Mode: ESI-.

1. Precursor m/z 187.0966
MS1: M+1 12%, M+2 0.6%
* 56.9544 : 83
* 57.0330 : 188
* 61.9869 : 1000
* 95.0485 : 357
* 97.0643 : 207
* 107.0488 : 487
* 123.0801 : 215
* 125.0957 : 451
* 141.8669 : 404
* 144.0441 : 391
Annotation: Ion formula probably C9H15O4-. Much of the strong signal is not assigned to this ion. Retention 229 s. Collision energy 60.

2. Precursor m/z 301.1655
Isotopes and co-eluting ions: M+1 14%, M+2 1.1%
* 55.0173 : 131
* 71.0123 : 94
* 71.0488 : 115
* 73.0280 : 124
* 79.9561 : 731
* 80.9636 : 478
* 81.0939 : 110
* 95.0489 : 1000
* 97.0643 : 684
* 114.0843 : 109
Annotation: Ion formula C15H25O6-; adduct and structure open. This scan alone may not settle the call. Much of the strong signal is not assigned to this ion. Retention 229 s. Collision energy 60.

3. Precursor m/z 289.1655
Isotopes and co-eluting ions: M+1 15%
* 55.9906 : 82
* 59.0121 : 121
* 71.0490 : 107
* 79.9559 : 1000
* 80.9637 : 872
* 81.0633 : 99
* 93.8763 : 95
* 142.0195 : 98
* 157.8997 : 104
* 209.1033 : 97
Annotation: Ion formula probably C14H25O6-. This scan alone may not settle the call. Much of the strong signal is not assigned to this ion. Retention 202 s. Collision energy 60.

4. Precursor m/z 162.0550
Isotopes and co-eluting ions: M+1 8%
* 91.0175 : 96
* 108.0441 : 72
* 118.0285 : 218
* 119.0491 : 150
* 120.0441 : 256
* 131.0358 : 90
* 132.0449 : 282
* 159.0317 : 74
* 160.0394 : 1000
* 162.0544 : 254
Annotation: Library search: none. Formula: undetermined. Mass differences fit CH2O to 132.0449, C2H2O to 120.0441, HNCO to 119.0491. Fragments with one fitting formula: 131.0358 C5H7O4-. Retention 208 s. Collision energy 60.

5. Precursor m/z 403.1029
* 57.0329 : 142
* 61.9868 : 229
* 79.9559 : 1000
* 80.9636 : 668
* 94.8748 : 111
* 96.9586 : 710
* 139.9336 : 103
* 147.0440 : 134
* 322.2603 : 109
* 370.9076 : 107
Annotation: Ion formula probably C20H19O9-. This ion alone may not settle the call. Much of the strong signal is not assigned to this ion. The spectrum may be mixed. Retention 231 s. Collision energy 60.

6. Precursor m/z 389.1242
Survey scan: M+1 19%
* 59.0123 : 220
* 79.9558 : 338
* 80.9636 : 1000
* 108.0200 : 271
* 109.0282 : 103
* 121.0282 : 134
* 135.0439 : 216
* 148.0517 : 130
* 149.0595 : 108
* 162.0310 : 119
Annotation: Ion formula probably C20H21O8-. This ion alone may not settle the call. Much of the strong signal is not assigned to this ion. Retention 227 s. Collision energy 60.

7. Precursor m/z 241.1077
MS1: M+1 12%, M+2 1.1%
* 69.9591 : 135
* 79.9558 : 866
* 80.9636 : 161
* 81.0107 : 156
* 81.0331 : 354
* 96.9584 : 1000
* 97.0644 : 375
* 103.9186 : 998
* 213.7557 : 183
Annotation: Likely inorganic or metal-containing ion. This scan alone may not settle the call. (p = 0.78). Retention 204 s. Collision energy 60.

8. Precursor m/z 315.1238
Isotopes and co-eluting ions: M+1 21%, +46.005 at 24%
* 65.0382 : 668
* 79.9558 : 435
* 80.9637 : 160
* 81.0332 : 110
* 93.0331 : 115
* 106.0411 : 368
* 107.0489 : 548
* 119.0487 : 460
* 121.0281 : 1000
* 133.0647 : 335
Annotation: Ion formula C18H19O5-; adduct and structure open. Retention 233 s. Collision energy 60.

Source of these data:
Organism or sample type: Rattus norvegicus
Mass spectrometer: Thermo Q Exactive Orbitrap
Health: CCl4-induced liver fibrosis
Material: feces
Treatment: Rhododendron molle extract
Dose: 0.315 g/kg body weight
Time: 2 weeks
This injection: sample source: RM
Project: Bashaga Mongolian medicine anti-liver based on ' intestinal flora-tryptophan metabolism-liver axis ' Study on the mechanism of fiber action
